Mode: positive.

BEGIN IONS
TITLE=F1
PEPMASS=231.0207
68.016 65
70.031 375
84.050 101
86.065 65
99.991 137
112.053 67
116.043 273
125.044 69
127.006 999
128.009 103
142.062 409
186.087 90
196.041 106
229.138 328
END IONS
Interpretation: Best ion formula, uncertain: C8H9Cl2N4+. Some main peaks are unassigned, so the spectrum may be mixed. Retention 18 s.

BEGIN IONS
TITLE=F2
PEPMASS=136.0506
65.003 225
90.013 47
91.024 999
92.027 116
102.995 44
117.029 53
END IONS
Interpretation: Likely formula C6H5N3O ([M+H]+, ion C6H6N3O+). Some main peaks are unassigned, so the spectrum may be mixed. Retention 105 s.

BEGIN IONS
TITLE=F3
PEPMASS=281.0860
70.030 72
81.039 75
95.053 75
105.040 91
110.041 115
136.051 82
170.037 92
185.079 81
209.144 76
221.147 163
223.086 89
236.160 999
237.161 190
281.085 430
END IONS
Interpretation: Unknown. Retention 129 s.

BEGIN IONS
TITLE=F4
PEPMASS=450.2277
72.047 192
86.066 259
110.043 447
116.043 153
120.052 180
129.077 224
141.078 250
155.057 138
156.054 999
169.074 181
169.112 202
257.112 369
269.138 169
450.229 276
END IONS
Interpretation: Not annotated. Retention 136 s.

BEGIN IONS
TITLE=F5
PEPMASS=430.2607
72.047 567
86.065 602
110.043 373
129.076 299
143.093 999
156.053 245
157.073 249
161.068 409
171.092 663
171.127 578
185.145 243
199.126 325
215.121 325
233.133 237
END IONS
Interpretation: By mass alone: 171.092 C11H11N2+. Retention 144 s.

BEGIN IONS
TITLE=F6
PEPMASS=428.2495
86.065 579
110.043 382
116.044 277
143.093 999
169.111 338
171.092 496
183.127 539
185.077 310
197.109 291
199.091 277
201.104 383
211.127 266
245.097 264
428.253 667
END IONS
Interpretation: By mass alone: 171.092 C11H11N2+. Retention 157 s.

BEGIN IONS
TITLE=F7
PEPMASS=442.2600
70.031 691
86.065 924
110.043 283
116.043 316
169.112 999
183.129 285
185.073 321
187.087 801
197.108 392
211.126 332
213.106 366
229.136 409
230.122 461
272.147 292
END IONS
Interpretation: No confident match or formula. Retention 161 s.

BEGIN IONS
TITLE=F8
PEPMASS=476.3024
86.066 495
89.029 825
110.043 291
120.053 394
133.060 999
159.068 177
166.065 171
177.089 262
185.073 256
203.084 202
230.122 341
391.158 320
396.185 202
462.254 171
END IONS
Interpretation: No annotation. Retention 168 s.

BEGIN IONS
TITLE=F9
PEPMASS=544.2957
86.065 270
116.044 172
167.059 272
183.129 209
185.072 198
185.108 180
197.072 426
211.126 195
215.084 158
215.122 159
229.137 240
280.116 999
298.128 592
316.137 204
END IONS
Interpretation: No annotation. Retention 173 s.

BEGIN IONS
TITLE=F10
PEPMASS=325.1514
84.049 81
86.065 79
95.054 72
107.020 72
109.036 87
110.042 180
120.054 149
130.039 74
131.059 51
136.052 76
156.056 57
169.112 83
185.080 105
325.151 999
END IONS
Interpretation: By mass alone: 130.039 C7H4N3+. Retention 179 s.

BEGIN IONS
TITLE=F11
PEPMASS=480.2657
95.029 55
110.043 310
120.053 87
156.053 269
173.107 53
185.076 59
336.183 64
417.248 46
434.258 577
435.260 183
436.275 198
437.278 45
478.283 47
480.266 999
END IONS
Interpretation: Neutral losses: CO2 to 436.275, CH2O2 to 434.258. By mass alone: 173.107 C11H13N2+. Retention 187 s.

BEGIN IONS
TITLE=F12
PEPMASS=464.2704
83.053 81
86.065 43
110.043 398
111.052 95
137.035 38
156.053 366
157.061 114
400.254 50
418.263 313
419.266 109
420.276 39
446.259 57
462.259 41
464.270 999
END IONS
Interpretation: Neutral losses: H2O to 446.259, CH2O2 to 418.263, CH2O2 + H2O to 400.254. Retention 187 s.

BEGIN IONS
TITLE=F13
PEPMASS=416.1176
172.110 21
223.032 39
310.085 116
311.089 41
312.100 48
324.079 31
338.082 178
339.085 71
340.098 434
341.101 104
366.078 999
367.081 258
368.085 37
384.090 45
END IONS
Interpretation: Best ion formula, uncertain: C21H20ClFN3O3+. Retention 205 s.
Annotated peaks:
310.085: C18H15ClN2O+•
366.078: C20H15ClN2O3+•
384.090: C20H16ClFN3O2+ (loss of CH4O)

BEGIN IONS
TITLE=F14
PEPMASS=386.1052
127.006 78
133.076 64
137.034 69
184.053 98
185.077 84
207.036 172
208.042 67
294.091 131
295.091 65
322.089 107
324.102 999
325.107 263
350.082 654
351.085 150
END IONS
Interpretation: Neutral losses: 2 H2O to 350.082, CH2O2 + H2O to 322.089. By mass alone: 133.076 C8H9N2+. Retention 218 s.

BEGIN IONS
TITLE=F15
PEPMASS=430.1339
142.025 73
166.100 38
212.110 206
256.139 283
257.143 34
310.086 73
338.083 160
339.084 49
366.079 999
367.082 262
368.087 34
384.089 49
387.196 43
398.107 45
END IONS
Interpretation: Best ion formula, uncertain: C22H22ClFN3O3+. Retention 228 s.
Annotated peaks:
142.025: C4H4N3O3+
310.086: C18H13FNO3+
366.079: C20H14ClFN3O+ (loss of C2H8O2)
384.089: C20H16ClFN3O2+ (loss of C2H6O)
398.107: C21H18ClFN3O2+ (loss of CH4O)

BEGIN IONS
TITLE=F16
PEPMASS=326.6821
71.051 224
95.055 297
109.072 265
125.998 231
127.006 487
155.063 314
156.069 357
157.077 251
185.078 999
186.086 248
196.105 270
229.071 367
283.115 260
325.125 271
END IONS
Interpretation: No confident match or formula. Retention 234 s.

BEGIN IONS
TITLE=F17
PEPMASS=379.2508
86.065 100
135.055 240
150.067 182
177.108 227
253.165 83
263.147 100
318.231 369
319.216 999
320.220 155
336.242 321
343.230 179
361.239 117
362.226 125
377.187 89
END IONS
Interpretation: Neutral losses: H2O to 361.239, 2 H2O to 343.230. Retention 245 s.

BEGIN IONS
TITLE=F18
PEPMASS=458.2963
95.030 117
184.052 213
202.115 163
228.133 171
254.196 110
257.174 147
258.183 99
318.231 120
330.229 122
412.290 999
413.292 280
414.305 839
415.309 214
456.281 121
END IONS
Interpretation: Neutral losses: CO2 to 414.305, CH2O2 to 412.290. Retention 250 s.

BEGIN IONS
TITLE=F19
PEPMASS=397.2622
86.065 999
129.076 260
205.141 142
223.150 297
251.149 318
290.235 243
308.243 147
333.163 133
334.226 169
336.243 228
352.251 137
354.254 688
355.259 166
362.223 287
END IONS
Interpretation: Neutral losses: H2O + NH3 to 362.223, HNCO to 354.254. Retention 258 s.

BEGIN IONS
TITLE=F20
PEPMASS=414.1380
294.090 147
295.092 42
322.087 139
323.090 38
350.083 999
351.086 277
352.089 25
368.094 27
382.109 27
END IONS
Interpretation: Best ion formula, uncertain: C22H24NO5S+. Retention 261 s.
Annotated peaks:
294.090: C21H12NO+
322.087: C16H18O5S+•
350.083: C20H16NO3S+ (loss of C2H8O2)
Structure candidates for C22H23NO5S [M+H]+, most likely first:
COC(=O)c1sc(-c2ccc(C)cc2)cc1Nc1cc(OC)c(OC)c(OC)c1: 46%
other: 54%

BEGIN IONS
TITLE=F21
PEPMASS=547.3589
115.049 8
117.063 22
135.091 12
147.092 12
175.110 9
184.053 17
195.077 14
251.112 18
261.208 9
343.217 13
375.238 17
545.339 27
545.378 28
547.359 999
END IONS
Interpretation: By mass alone: 147.092 C9H11N2+, 135.091 C8H11N2+. Retention 338 s.

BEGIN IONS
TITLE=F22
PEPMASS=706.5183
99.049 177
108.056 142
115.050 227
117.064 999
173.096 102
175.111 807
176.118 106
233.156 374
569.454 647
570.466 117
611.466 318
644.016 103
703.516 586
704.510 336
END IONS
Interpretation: Best ion formula, uncertain: C41H73NO6P+. This ion alone may not settle the call. Retention 403 s.

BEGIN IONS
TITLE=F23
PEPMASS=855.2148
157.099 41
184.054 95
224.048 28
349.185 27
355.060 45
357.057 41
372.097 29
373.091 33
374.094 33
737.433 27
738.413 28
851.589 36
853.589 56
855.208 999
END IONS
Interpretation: Ion formula C42H40NaO18+; adduct and structure open. A better scan would help confirm this. Retention 461 s.

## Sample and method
Organism or sample type: Arrhenia epichysium
Instrument: impact HD
Setting: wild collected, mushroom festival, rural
Extract: methanol
Material: mushroom fruiting body tissue
Study: Mount Pisgah Mushrooms 2019 Samples
